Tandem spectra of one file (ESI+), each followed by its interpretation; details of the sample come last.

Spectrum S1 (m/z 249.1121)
95.0496 <278> = C6H7O+; 105.0702 <208> = C8H9+; 119.0857 <324> = C9H11+; 133.1013 <226>; 137.0597 <290> = C8H9O2+; 143.0856 <203> = C11H11+; 147.0804 <231> = C10H11O+; 149.0961 <432> = C10H13O+; 157.1010 <207> = C12H13+; 161.0960 <364> = C11H13O+; 165.0548 <347> = C9H9O3+; 185.1324 <410>; 189.0908 <329> = C12H13O2+; 189.1272 <314>; 193.0495 <212> = C10H9O4+; 203.1066 <292> = C13H15O2+; 203.1431 <348>; 213.1272 <223>; 221.1171 <221> = C13H17O3+; 231.1012 <309> = C14H15O3+; 231.1375 <730>; 249.1118 <1000> = C14H17O4+ (precursor)
Interpretation: Ion formula C14H17O4+; adduct and structure open. It comes off at 6.0 min.

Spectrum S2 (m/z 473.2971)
84.0450 <119> = C4H6NO+; 86.0970 <1000> = C5H12N+; 102.0554 <103> = C4H8NO2+; 116.0708 <385> = C5H10NO2+; 130.0864 <106> = C6H12NO2+; 146.1176 <343> = C7H16NO2+; 157.1336 <125> = C8H17N2O+; 171.1491 <272> = C9H19N2O+; 176.0918 <172> = C7H14NO4+; 185.1285 <104> = C9H17N2O2+; 197.1285 <118> = C10H17N2O2+; 199.1442 <157> = C10H19N2O2+; 201.1233 <153> = C9H17N2O3+; 215.1391 <241> = C10H19N2O3+; 217.1545 <119> = C10H21N2O3+; 229.1198 <104>; 229.1547 <370> = C11H21N2O3+; 243.1342 <122> = C11H19N2O4+; 257.1495 <282> = C12H21N2O4+; 275.1602 <254> = C12H23N2O5+; 289.1759 <92> = C13H25N2O5+; 328.1862 <110> = C15H26N3O5+
Interpretation: Likely formula C22H40N4O7 ([M+H]+, ion C22H41N4O7+). A better scan would help confirm this. It comes off at 5.5 min.

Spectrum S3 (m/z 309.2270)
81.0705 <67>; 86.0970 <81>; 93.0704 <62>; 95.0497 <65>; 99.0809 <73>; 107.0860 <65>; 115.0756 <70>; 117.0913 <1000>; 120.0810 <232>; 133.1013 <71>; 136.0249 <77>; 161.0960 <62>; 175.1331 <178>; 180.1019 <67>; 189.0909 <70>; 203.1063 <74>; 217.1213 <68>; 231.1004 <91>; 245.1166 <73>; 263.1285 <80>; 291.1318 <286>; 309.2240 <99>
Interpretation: Tentative formulas, best first: C15H33O6+ (score 0.57, explains 41%). The first would be C15H32O6 as [M+H]+. Assuming C15H33O6+: fragments: 175.1331 C9H19O3+, 161.0960 C11H13O+, 117.0913 C6H13O2+, 115.0756 C6H11O2+, 107.0860 C8H11+, 99.0809 C6H11O+, 95.0497 C6H7O+, 93.0704 C7H9+, 81.0705 C6H9+. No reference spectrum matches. It comes off at 5.4 min.

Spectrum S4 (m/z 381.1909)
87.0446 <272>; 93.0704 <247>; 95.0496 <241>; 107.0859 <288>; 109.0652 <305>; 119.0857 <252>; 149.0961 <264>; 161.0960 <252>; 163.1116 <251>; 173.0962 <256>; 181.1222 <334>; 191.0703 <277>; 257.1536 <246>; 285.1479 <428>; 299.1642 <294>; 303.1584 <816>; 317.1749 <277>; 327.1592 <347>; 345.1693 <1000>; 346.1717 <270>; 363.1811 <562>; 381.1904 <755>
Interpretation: Mass differences fit H2O to 363.1811, 2 H2O to 345.1693, 3 H2O to 327.1592, CH2O2 + H2O to 317.1749. By mass alone: 163.1116 C11H15O+, 149.0961 C10H13O+, 119.0857 C9H11+, 109.0652 C7H9O+, 107.0859 C8H11+, 95.0496 C6H7O+, 93.0704 C7H9+, 87.0446 C4H7O2+. No confident formula. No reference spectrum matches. It comes off at 6.2 min.

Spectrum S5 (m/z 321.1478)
79.0548 <83> = C6H7+; 81.0705 <126> = C6H9+; 93.0704 <166> = C7H9+; 95.0860 <394> = C7H11+; 107.0860 <66> = C8H11+; 111.1172 <805> = C8H15+; 121.1014 <222>; 139.1118 <465> = C9H15O+; 145.1013 <68>; 164.0706 <156> = C9H10NO2+; 168.1383 <296> = C10H18NO+; 173.0962 <67> = C12H13O+; 196.1333 <1000> = C11H18NO2+; 229.0967 <118>; 243.1375 <79>; 247.1065 <78>; 257.1175 <72> = C8H21N2O5S+; 257.1534 <79>; 285.1482 <81>; 289.1160 <112>; 303.1250 <67>; 303.1592 <151>
Interpretation: Best ion formula, uncertain: C13H25N2O5S+. It comes off at 5.9 min.
Candidates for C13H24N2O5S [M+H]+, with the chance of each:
CCCCCCC=CC(=O)NCC(=O)NCCS(=O)(=O)O (in silico) (0.14)
other (0.86)

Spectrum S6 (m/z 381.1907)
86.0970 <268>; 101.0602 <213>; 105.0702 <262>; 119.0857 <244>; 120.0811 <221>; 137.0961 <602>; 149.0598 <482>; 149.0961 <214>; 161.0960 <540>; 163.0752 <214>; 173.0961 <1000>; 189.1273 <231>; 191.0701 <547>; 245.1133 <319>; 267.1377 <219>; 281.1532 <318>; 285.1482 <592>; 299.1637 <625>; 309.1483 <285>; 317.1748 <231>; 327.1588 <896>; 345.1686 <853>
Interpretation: Mass differences fit 3 H2O to 327.1588, CH2O2 + H2O to 317.1748. By mass alone: 149.0961 C10H13O+, 137.0961 C9H13O+, 120.0811 C8H10N+, 119.0857 C9H11+, 105.0702 C8H9+, 101.0602 C5H9O2+, 86.0970 C5H12N+. Possible markers: 120.0811 (phenylalanine immonium), 86.0970 (leucine or isoleucine immonium). No confident formula. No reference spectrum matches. It comes off at 5.4 min.

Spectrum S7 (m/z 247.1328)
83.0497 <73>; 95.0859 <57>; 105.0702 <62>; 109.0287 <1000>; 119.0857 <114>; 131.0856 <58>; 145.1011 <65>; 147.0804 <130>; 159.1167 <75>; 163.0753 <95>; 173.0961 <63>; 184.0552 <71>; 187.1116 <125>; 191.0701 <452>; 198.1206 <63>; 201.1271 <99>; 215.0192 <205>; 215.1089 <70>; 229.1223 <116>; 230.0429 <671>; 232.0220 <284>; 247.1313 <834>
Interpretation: Mass differences fit H2O to 229.1223, C4H8 to 191.0701, C2H4O2 to 187.1116. By mass alone: 159.1167 C12H15+, 119.0857 C9H11+, 109.0287 C6H5O2+, 105.0702 C8H9+, 95.0859 C7H11+. No confident formula. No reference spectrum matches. It comes off at 6.5 min.

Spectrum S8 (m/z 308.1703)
87.0446 <722> = C4H7O2+; 101.0601 <1000> = C5H9O2+; 105.0550 <59> = C4H9O3+; 119.0705 <815> = C5H11O3+; 124.0760 <23>; 150.0909 <29>; 155.0703 <369> = C8H11O3+; 173.0809 <212> = C8H13O4+; 187.0965 <108> = C9H15O4+; 191.0914 <87> = C8H15O5+; 205.1070 <261> = C9H17O5+; 248.1303 <23>; 259.1186 <32>; 262.1463 <20>; 276.1234 <30>; 290.1404 <37>; 290.1768 <25>
Interpretation: Tentatively COC(=O)CC(C)OC(=O)CC(C)OC(=O)CC(C)O (C13H22O7, [M+NH4]+). It comes off at 6.2 min.
Candidates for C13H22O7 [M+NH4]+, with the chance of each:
COC(=O)CC(C)OC(=O)CC(C)OC(=O)CC(C)O (0.51)
other (0.49)

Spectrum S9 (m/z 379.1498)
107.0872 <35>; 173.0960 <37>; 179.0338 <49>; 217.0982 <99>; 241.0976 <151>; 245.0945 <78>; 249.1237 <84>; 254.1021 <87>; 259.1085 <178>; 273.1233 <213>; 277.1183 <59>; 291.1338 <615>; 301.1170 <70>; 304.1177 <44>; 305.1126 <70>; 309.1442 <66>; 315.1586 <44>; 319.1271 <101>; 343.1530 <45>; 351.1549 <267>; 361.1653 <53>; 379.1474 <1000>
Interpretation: Mass differences fit CO to 351.1549, C6H10O5 to 217.0982. Tentative formulas, best first: C18H23N2O7+ (score 0.53, explains 71%). The first would be C18H22N2O7 as [M+H]+. Assuming C18H23N2O7+: fragments: 351.1549 C17H23N2O6+, 309.1442 C15H21N2O5+, 305.1126 C15H17N2O5+, 304.1177 C16H18NO5+, 291.1338 C15H19N2O4+, 277.1183 C14H17N2O4+, 273.1233 C15H17N2O3+, 259.1085 C14H15N2O3+, 254.1021 C12H16NO5+, 249.1237 C13H17N2O3+, 241.0976 C14H13N2O2+, 217.0982 C12H13N2O2+, 179.0338 C9H7O4+, 173.0960 C12H13O+. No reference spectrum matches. It comes off at 6.0 min.

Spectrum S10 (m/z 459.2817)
84.0450 <204> = C4H6NO+; 86.0970 <1000> = C5H12N+; 89.0602 <78> = C4H9O2+; 116.0709 <578> = C5H10NO2+; 143.1179 <333> = C7H15N2O+; 144.0656 <166> = C6H10NO3+; 146.1176 <296> = C7H16NO2+; 155.0814 <106> = C7H11N2O2+; 171.1129 <154> = C8H15N2O2+; 176.0918 <454> = C7H14NO4+; 187.1078 <186> = C8H15N2O3+; 197.1287 <120> = C10H17N2O2+; 211.1441 <94> = C11H19N2O2+; 215.1031 <213> = C9H15N2O4+; 215.1387 <178> = C10H19N2O3+; 229.1548 <140> = C11H21N2O3+; 243.1340 <91> = C11H19N2O4+; 245.1861 <117> = C12H25N2O3+; 257.1494 <145> = C12H21N2O4+; 271.1652 <295> = C13H23N2O4+; 289.1758 <202> = C13H25N2O5+; 314.1708 <131> = C14H24N3O5+
Interpretation: Best ion formula, uncertain: C21H39N4O7+. It comes off at 5.3 min.

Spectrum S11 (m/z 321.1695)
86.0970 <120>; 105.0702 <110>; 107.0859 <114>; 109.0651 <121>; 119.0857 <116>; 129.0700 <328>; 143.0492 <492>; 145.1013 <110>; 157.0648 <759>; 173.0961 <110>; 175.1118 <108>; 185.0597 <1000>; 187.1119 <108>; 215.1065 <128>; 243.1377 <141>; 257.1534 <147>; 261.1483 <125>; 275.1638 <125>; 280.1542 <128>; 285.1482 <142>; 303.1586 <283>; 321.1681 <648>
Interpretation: Mass differences fit H2O to 303.1586, 2 H2O to 285.1482, CH2O2 to 275.1638, CH2O2 + H2O to 257.1534. By mass alone: 129.0700 C10H9+, 119.0857 C9H11+, 109.0651 C7H9O+, 107.0859 C8H11+, 105.0702 C8H9+, 86.0970 C5H12N+. No confident formula. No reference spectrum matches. It comes off at 6.3 min.

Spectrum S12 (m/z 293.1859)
86.0970 <1000> = C5H12N+; 120.0809 <653> = C8H10N+; 121.0649 <29>; 163.0753 <34>; 180.1018 <896> = C10H14NO2+; 233.1651 <24>; 293.1849 <56> = C16H25N2O3+ (precursor)
Interpretation: [M+H]+ of C16H24N2O3; probably COC(=O)C(Cc1ccccc1)NC(=O)C(N)CC(C)C or a near isomer. It comes off at 5.3 min.
Candidates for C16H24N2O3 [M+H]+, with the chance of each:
COC(=O)C(Cc1ccccc1)NC(=O)C(N)CC(C)C (0.70)
other (0.30)

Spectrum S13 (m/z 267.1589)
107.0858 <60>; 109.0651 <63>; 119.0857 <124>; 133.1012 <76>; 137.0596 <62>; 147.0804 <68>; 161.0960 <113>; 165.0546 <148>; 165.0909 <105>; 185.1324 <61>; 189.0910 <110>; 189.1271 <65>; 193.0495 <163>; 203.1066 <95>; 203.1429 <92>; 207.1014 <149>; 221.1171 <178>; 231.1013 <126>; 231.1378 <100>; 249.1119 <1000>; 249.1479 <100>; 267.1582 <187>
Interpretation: Ion formula C15H23O4+; adduct and structure open. It comes off at 6.0 min.

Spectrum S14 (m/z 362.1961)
91.0547 <663> = C7H7+; 93.0704 <135> = C7H9+; 105.0703 <118> = C8H9+; 107.0859 <127> = C8H11+; 110.0604 <133> = C6H8NO+; 117.0701 <138> = C9H9+; 129.0700 <225> = C10H9+; 131.0856 <345>; 141.0699 <171> = C11H9+; 150.0913 <125> = C9H12NO+; 151.1118 <151> = C10H15O+; 155.0854 <129> = C12H11+; 158.0964 <168> = C11H12N+; 159.0804 <210> = C11H11O+; 223.1482 <215> = C17H19+; 243.1590 <226> = C13H23O4+; 251.1431 <187> = C18H19O+; 268.1694 <293> = C18H22NO+; 269.1536 <134> = C18H21O2+; 298.2013 <871>; 344.1864 <353> = C20H26NO4+; 362.1966 <1000> = C20H28NO5+ (precursor)
Interpretation: Ion formula C20H28NO5+; adduct and structure open. It comes off at 6.1 min.

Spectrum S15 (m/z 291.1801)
79.0548 <189> = C6H7+; 85.0289 <234> = C4H5O2+; 93.0703 <252> = C7H9+; 95.0859 <87> = C7H11+; 97.0651 <244> = C6H9O+; 99.0444 <95> = C5H7O2+; 101.0600 <187> = C5H9O2+; 105.0702 <150> = C8H9+; 107.0858 <1000> = C8H11+; 111.0442 <153> = C6H7O2+; 113.0599 <250> = C6H9O2+; 115.0391 <89> = C5H7O3+; 121.1012 <487>; 125.0961 <107> = C8H13O+; 129.0546 <149> = C6H9O3+; 131.0855 <131>; 139.1116 <627> = C9H15O+; 149.0960 <887> = C10H13O+; 159.0651 <271> = C7H11O4+; 167.1065 <840>; 171.0651 <100>; 241.1431 <134> = C13H21O4+
Interpretation: Likely formula C14H26O6 ([M+H]+, ion C14H27O6+). It comes off at 5.6 min.

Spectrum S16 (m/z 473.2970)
84.0450 <108> = C4H6NO+; 86.0970 <1000> = C5H12N+; 104.0532 <41>; 116.0709 <269> = C5H10NO2+; 120.0810 <44> = C8H10N+; 130.0864 <91> = C6H12NO2+; 144.0656 <148> = C6H10NO3+; 157.1336 <223> = C8H17N2O+; 176.0918 <509> = C7H14NO4+; 185.1285 <200> = C9H17N2O2+; 185.1646 <50> = C10H21N2O+; 197.1286 <81> = C10H17N2O2+; 201.1237 <81> = C9H17N2O3+; 211.1441 <136> = C11H19N2O2+; 217.1543 <104> = C10H21N2O3+; 229.1183 <67> = C10H17N2O4+; 229.1547 <291> = C11H21N2O3+; 239.1390 <96> = C12H19N2O3+; 245.1857 <40> = C12H25N2O3+; 257.1493 <147> = C12H21N2O4+; 261.1262 <123>; 289.1757 <205> = C13H25N2O5+
Interpretation: Likely formula C22H40N4O7 ([M+H]+, ion C22H41N4O7+). A better scan would help confirm this. It comes off at 5.3 min.

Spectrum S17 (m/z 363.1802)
93.0704 <226> = C7H9+; 95.0496 <225> = C6H7O+; 105.0702 <217> = C8H9+; 107.0859 <216> = C8H11+; 112.0396 <488>; 119.0858 <234> = C9H11+; 133.1013 <229>; 144.0656 <638>; 157.1012 <269> = C12H13+; 198.0221 <276>; 245.1167 <346> = C15H17O3+; 259.1327 <378> = C16H19O3+; 281.1534 <216> = C19H21O2+; 285.1489 <337> = C18H21O3+; 287.1278 <796> = C17H19O4+; 299.1645 <353> = C19H23O3+; 303.1597 <225> = C18H23O4+; 315.0645 <750>; 317.1750 <248> = C19H25O4+; 327.1594 <346> = C20H23O4+; 345.1692 <727> = C20H25O5+; 363.1807 <1000> = C20H27O6+ (precursor)
Interpretation: Likely formula C20H26O6 ([M+H]+, ion C20H27O6+). It comes off at 6.4 min.

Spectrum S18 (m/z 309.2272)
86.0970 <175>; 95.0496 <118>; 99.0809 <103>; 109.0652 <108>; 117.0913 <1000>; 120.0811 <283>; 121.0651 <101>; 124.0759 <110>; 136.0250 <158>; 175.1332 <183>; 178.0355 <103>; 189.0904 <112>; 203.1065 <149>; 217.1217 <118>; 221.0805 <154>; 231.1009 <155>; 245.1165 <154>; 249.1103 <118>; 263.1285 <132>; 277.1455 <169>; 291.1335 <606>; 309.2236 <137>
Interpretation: By mass alone: 124.0759 C7H10NO+, 120.0811 C8H10N+, 117.0913 C6H13O2+, 109.0652 C7H9O+, 99.0809 C6H11O+, 95.0496 C6H7O+, 86.0970 C5H12N+. Possible markers: 120.0811 (phenylalanine immonium), 86.0970 (leucine or isoleucine immonium). No confident formula. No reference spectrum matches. It comes off at 5.3 min.

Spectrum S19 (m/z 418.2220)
81.0719 <117>; 86.0985 <109>; 91.0563 <351>; 105.0720 <142>; 107.0876 <118>; 109.0669 <146>; 120.0828 <187>; 129.0720 <159>; 131.0876 <259>; 133.0669 <92>; 143.0875 <99>; 145.1033 <116>; 155.0876 <161>; 170.0964 <93> = C12H12N+; 172.1120 <198> = C12H14N+; 173.0959 <126> = C12H13O+; 206.1177 <131> = C12H16NO2+; 324.1958 <221> = C21H26NO2+; 342.2066 <144> = C21H28NO3+; 382.2025 <176> = C23H28NO4+; 400.2124 <1000> = C23H30NO5+; 418.2214 <439> = C23H32NO6+ (precursor)
Interpretation: Ion formula C23H32NO6+; adduct and structure open. A better scan would help confirm this. It comes off at 6.4 min.

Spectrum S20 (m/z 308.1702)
87.0446 <741> = C4H7O2+; 101.0601 <1000> = C5H9O2+; 105.0550 <44> = C4H9O3+; 119.0705 <828> = C5H11O3+; 124.0758 <27>; 155.0702 <363> = C8H11O3+; 173.0809 <229> = C8H13O4+; 187.0965 <109> = C9H15O4+; 191.0913 <82> = C8H15O5+; 205.1070 <262> = C9H17O5+; 259.1180 <33>; 291.1441 <21>
Interpretation: Tentatively COC(=O)CC(C)OC(=O)CC(C)OC(=O)CC(C)O (C13H22O7, [M+NH4]+). It comes off at 6.1 min.
Candidates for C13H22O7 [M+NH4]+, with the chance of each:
COC(=O)CC(C)OC(=O)CC(C)OC(=O)CC(C)O (0.51)
other (0.49)

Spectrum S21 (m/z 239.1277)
85.0290 <477> = C4H5O2+; 95.0860 <483> = C7H11+; 97.0653 <276> = C6H9O+; 107.0859 <394> = C8H11+; 109.1015 <893> = C8H13+; 119.0858 <259> = C9H11+; 123.0806 <249> = C8H11O+; 125.0962 <534> = C8H13O+; 133.1013 <262>; 137.0961 <596> = C9H13O+; 139.0754 <982> = C8H11O2+; 147.1168 <308> = C11H15+; 153.0910 <237> = C9H13O2+; 161.0961 <509> = C11H13O+; 163.0753 <242> = C10H11O2+; 165.0910 <444> = C10H13O2+; 179.1066 <804> = C11H15O2+; 189.1273 <291>; 203.1431 <314>; 221.1179 <610> = C13H17O3+; 221.1533 <1000>; 239.1278 <508> = C13H19O4+ (precursor)
Interpretation: Ion formula C13H19O4+; adduct and structure open. It comes off at 6.4 min.

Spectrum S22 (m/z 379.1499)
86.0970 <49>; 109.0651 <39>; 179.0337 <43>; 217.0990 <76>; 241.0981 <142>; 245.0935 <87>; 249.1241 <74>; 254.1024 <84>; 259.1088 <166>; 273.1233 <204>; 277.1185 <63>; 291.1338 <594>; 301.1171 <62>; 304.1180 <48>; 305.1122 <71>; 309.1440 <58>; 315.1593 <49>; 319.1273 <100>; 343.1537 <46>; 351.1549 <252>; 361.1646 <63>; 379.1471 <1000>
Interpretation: Mass differences fit CO to 351.1549. By mass alone: 109.0651 C7H9O+, 86.0970 C5H12N+. No confident formula. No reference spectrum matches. It comes off at 6.1 min.

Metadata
Source given for the study: environmental samples
Instrument: Q Exactive
Method: positive mode
Extract: PPL solid-phase extraction
Material: seawater dissolved organic matter
Data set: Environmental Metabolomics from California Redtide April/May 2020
